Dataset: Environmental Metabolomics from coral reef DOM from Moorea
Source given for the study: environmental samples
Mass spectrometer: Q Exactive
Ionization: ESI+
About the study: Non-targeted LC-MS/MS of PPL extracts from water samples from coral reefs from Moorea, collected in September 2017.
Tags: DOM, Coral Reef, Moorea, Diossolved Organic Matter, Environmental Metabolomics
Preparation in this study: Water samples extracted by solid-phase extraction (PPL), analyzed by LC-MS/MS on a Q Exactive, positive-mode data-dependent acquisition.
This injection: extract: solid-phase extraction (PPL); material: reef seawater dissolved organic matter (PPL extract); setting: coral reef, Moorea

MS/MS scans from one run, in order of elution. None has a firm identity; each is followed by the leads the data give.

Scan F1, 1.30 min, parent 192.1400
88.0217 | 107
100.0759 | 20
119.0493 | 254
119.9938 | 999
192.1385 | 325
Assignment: Best ion formula, uncertain: C12H18NO+. Much of the strong signal is not assigned to this ion.

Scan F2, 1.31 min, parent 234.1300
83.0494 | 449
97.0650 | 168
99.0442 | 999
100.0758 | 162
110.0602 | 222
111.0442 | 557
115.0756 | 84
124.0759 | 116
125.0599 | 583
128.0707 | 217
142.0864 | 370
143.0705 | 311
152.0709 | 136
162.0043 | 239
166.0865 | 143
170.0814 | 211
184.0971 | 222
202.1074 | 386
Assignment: No annotation.

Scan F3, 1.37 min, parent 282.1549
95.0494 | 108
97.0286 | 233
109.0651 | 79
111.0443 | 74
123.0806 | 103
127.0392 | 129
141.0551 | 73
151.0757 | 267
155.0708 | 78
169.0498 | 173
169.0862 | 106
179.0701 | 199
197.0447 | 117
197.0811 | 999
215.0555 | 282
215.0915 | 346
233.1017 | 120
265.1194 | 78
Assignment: Best ion formula, uncertain: C11H24NO7+.
Assigned peaks: 95.0494 C6H7O+; 97.0286 C5H5O2+; 109.0651 C7H9O+; 111.0443 C6H7O2+; 123.0806 C8H11O+; 127.0392 C6H7O3+; 141.0551 C7H9O3+; 151.0757 C9H11O2+; 155.0708 C8H11O3+; 169.0498 C8H9O4+; 169.0862 C9H13O3+; 179.0701 C10H11O3+; 197.0811 C10H13O4+ (loss of CH11NO3); 215.0915 C10H15O5+ (loss of CH9NO2); 233.1017 C10H17O6+ (loss of CH7NO)

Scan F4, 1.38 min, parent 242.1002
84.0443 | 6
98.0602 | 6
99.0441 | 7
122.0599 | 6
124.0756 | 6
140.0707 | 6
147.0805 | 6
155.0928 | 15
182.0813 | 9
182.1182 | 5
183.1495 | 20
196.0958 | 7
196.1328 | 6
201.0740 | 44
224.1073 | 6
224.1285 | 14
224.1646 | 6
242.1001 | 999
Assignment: Best ion formula, uncertain: C9H17NNaO5+. This scan alone may not settle the call.
Assigned peaks: 84.0443 C4H6NO+; 98.0602 C5H8NO+; 99.0441 C5H7O2+; 122.0599 C7H8NO+; 124.0756 C7H10NO+; 140.0707 C7H10NO2+; 182.0813 C9H12NO3+ (loss of H5NaO2); 201.0740 C7H14NaO5+ (loss of C2H3N); 242.1001 precursor

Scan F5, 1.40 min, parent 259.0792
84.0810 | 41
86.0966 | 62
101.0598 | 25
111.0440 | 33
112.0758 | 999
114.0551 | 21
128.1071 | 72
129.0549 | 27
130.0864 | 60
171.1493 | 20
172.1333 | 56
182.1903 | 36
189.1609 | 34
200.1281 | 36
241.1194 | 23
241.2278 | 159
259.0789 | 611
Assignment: The ion is C9H16NaO7+. This ion alone may not settle the call.

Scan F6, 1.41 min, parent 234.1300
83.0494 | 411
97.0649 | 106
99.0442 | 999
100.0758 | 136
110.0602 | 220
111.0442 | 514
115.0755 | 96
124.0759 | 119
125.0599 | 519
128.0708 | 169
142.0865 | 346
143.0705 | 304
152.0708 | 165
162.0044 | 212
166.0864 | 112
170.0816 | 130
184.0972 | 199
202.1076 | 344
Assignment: Not annotated.

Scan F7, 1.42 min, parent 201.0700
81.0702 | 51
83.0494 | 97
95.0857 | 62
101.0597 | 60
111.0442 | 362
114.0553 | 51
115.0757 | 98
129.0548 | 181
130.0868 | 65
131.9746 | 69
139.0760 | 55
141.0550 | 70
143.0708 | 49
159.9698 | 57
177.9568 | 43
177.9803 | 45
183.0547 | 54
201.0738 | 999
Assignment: By mass alone: 139.0760 C8H11O2+, 115.0757 C6H11O2+, 114.0553 C5H8NO2+, 111.0442 C6H7O2+, 101.0597 C5H9O2+, 95.0857 C7H11+, 83.0494 C5H7O+, 81.0702 C6H9+.

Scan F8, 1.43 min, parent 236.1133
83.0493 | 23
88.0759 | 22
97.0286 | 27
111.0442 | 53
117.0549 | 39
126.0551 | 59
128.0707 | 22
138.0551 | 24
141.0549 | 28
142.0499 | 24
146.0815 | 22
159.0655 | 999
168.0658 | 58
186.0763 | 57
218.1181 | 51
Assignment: [M+NH4]+ of C9H14O6, probably triacetin, CC(=O)OCC(COC(C)=O)OC(C)=O.
Candidates for C9H14O6 [M+NH4]+, with the chance of each: 78% triacetin, CC(=O)OCC(COC(C)=O)OC(C)=O; 4% 1,1-diacetyloxypropan-2-yl acetate, CC(=O)OC(C)C(OC(C)=O)OC(C)=O; 18% not listed
Assigned peaks: 111.0442 C6H7O2+; 159.0655 C7H11O4+ (loss of C2H7NO2); 168.0658 C8H10NO3+ (loss of CH8O3); 186.0763 C8H12NO4+ (loss of CH6O2)

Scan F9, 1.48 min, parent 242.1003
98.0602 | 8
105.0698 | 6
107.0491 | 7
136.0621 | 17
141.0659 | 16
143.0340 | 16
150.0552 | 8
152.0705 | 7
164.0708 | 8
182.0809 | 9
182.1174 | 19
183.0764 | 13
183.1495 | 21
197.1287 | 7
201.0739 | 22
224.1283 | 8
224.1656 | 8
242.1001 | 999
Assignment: Best ion formula, uncertain: C9H17NNaO5+. This scan alone may not settle the call.

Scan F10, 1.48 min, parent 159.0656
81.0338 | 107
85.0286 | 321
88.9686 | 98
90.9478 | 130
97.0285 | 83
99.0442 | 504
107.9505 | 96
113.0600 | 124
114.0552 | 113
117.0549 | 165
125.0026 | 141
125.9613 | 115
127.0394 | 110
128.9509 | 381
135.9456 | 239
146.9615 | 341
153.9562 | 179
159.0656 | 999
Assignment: C7H11O4+; most likely C7H10O4 as [M+H]+. No structure assigned.

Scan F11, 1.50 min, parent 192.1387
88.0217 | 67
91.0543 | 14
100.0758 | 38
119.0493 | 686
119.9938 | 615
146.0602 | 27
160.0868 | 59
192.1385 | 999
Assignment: Best ion formula, uncertain: C12H18NO+. This scan alone may not settle the call.
Assigned peaks: 100.0758 C5H10NO+ (loss of C7H8); 119.0493 C8H7O+ (loss of C4H11N); 192.1385 precursor

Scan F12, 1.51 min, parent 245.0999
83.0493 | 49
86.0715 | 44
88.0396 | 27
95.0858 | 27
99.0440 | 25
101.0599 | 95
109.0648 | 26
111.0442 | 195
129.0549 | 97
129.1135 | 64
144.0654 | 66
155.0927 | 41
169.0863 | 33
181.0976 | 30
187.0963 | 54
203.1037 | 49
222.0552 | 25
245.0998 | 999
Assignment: C9H18NaO6+; most likely C9H18O6 as [M+Na]+. No structure assigned. This scan alone may not settle the call.
Assigned peaks: 83.0493 C5H7O+; 95.0858 C7H11+; 99.0440 C5H7O2+; 101.0599 C5H9O2+; 109.0648 C7H9O+; 111.0442 C6H7O2+; 129.0549 C6H9O3+; 169.0863 C9H13O3+ (loss of H5NaO3); 187.0963 C9H15O4+ (loss of H3NaO2); 245.0998 precursor

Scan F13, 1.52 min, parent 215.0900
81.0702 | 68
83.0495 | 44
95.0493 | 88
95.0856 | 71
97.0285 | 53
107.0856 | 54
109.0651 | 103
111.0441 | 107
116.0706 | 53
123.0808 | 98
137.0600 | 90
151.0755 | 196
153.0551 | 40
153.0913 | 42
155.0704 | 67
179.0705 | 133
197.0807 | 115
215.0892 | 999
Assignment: Best ion formula, uncertain: C8H16NaO5+. This scan alone may not settle the call.
Assigned peaks: 81.0702 C6H9+; 83.0495 C5H7O+; 95.0493 C6H7O+; 95.0856 C7H11+; 97.0285 C5H5O2+; 107.0856 C8H11+; 109.0651 C7H9O+; 111.0441 C6H7O2+; 123.0808 C8H11O+ (loss of H5NaO4); 137.0600 C8H9O2+ (loss of H7NaO3); 155.0704 C8H11O3+ (loss of H5NaO2); 215.0892 precursor

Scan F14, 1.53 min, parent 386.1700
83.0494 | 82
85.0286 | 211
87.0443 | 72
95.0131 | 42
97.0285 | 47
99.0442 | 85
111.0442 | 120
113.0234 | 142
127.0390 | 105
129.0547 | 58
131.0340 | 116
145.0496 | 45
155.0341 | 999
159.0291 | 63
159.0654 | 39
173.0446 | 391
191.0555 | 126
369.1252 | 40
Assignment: By mass alone: 159.0291 C6H7O5+, 129.0547 C6H9O3+, 127.0390 C6H7O3+, 113.0234 C5H5O3+, 111.0442 C6H7O2+, 99.0442 C5H7O2+, 87.0443 C4H7O2+, 85.0286 C4H5O2+, 83.0494 C5H7O+.

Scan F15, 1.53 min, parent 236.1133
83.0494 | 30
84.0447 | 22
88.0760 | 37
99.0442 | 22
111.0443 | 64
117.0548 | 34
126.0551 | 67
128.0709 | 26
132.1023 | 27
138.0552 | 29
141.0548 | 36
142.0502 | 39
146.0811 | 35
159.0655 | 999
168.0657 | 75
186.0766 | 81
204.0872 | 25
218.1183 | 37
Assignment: [M+NH4]+ of C9H14O6, probably triacetin, CC(=O)OCC(COC(C)=O)OC(C)=O.
Candidates for C9H14O6 [M+NH4]+, with the chance of each: 76% triacetin, CC(=O)OCC(COC(C)=O)OC(C)=O; 4% 1,1-diacetyloxypropan-2-yl acetate, CC(=O)OC(C)C(OC(C)=O)OC(C)=O; 20% not listed
Assigned peaks: 111.0443 C6H7O2+; 159.0655 C7H11O4+ (loss of C2H7NO2); 168.0657 C8H10NO3+ (loss of CH8O3); 186.0766 C8H12NO4+ (loss of CH6O2)

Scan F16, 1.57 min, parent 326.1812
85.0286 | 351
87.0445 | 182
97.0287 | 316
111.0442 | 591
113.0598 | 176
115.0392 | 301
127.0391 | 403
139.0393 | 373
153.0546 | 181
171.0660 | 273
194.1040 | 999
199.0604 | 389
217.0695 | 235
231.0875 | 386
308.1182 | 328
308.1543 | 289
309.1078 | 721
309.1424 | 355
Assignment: Best ion formula, uncertain: C13H28NO8+. This ion alone may not settle the call.

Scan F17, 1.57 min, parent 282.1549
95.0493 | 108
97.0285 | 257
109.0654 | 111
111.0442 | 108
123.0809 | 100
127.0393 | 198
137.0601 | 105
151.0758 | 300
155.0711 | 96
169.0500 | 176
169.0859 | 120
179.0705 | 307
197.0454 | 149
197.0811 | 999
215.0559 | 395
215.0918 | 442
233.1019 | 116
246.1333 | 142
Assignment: Best ion formula, uncertain: C11H24NO7+.
Assigned peaks: 95.0493 C6H7O+; 97.0285 C5H5O2+; 109.0654 C7H9O+; 111.0442 C6H7O2+; 123.0809 C8H11O+; 127.0393 C6H7O3+; 137.0601 C8H9O2+; 151.0758 C9H11O2+; 155.0711 C8H11O3+; 169.0500 C8H9O4+; 169.0859 C9H13O3+; 179.0705 C10H11O3+; 197.0811 C10H13O4+ (loss of CH11NO3); 215.0918 C10H15O5+ (loss of CH9NO2); 233.1019 C10H17O6+ (loss of CH7NO); 246.1333 C11H20NO5+ (loss of 2 H2O)

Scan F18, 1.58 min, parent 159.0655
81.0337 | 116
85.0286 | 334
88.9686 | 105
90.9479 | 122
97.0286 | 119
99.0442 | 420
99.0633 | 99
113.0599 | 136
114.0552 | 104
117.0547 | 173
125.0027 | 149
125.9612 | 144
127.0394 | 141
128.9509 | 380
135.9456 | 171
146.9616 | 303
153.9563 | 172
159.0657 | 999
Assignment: C7H11O4+; most likely C7H10O4 as [M+H]+. No structure assigned.

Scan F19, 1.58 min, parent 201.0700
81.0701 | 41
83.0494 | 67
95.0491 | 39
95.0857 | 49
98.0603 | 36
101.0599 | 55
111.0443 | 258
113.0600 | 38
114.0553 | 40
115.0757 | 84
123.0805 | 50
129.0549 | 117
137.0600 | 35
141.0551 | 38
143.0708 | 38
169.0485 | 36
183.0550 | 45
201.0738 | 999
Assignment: By mass alone: 123.0805 C8H11O+, 115.0757 C6H11O2+, 114.0553 C5H8NO2+, 113.0600 C6H9O2+, 111.0443 C6H7O2+, 101.0599 C5H9O2+, 98.0603 C5H8NO+, 95.0857 C7H11+, 83.0494 C5H7O+, 81.0701 C6H9+.

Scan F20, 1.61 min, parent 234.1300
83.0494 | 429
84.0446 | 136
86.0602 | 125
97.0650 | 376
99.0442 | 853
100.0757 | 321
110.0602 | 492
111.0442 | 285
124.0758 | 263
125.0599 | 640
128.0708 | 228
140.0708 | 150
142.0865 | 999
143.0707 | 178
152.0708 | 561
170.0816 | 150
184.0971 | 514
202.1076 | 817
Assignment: No annotation.

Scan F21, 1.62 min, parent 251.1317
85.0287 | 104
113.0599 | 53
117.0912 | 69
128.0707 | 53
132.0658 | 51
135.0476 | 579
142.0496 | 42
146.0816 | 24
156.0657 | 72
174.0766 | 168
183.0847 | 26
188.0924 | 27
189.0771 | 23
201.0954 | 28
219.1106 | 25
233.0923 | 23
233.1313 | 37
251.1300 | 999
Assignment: By mass alone: 117.0912 C6H13O2+. Formula candidates: C11H23O4S+ 0.26.

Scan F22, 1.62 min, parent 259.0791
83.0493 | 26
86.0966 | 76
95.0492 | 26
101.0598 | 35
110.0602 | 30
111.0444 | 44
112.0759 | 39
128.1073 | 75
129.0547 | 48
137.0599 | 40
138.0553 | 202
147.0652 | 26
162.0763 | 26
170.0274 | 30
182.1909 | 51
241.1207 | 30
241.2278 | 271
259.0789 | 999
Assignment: By mass alone: 138.0553 C7H8NO2+, 129.0547 C6H9O3+, 112.0759 C6H10NO+, 110.0602 C6H8NO+, 101.0598 C5H9O2+, 95.0492 C6H7O+, 83.0493 C5H7O+.

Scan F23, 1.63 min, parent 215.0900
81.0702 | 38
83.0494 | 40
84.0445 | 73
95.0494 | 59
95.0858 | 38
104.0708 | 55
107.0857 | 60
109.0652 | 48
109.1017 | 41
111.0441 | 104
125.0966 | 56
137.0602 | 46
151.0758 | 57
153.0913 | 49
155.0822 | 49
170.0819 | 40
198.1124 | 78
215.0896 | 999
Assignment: By mass alone: 170.0819 C8H12NO3+, 137.0602 C8H9O2+, 125.0966 C8H13O+, 111.0441 C6H7O2+, 109.1017 C8H13+, 109.0652 C7H9O+, 107.0857 C8H11+, 104.0708 C4H10NO2+, 95.0858 C7H11+, 95.0494 C6H7O+, 84.0445 C4H6NO+, 83.0494 C5H7O+, 81.0702 C6H9+. Possible markers: 84.0445 (glutamate or glutamine fragment).

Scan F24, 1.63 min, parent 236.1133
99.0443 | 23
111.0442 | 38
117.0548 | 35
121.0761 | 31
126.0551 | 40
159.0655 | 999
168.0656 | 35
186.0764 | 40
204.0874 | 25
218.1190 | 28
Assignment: [M+NH4]+ of C9H14O6, probably triacetin, CC(=O)OCC(COC(C)=O)OC(C)=O.
Candidates for C9H14O6 [M+NH4]+, with the chance of each: 79% triacetin, CC(=O)OCC(COC(C)=O)OC(C)=O; 4% 1,1-diacetyloxypropan-2-yl acetate, CC(=O)OC(C)C(OC(C)=O)OC(C)=O; 17% not listed
Assigned peaks: 159.0655 C7H11O4+ (loss of C2H7NO2); 186.0764 C8H12NO4+ (loss of CH6O2)

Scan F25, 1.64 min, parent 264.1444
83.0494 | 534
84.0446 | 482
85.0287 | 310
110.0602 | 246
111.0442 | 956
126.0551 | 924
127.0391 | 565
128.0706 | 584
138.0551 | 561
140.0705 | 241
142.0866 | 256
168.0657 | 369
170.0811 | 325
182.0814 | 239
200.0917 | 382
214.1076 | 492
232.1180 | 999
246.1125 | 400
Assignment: C11H22NO6+; most likely C11H21NO6 as [M+H]+. No structure assigned. Class: Organooxygen compounds.
Assigned peaks: 83.0494 C5H7O+; 84.0446 C4H6NO+; 85.0287 C4H5O2+; 110.0602 C6H8NO+; 111.0442 C6H7O2+; 126.0551 C6H8NO2+; 127.0391 C6H7O3+; 128.0706 C6H10NO2+; 138.0551 C7H8NO2+; 140.0705 C7H10NO2+; 142.0866 C7H12NO2+; 168.0657 C8H10NO3+ (loss of C3H12O3); 170.0811 C8H12NO3+ (loss of C3H10O3); 182.0814 C9H12NO3+ (loss of C2H10O3); 200.0917 C9H14NO4+ (loss of C2H8O2); 214.1076 C10H16NO4+ (loss of CH6O2); 232.1180 C10H18NO5+ (loss of CH4O)
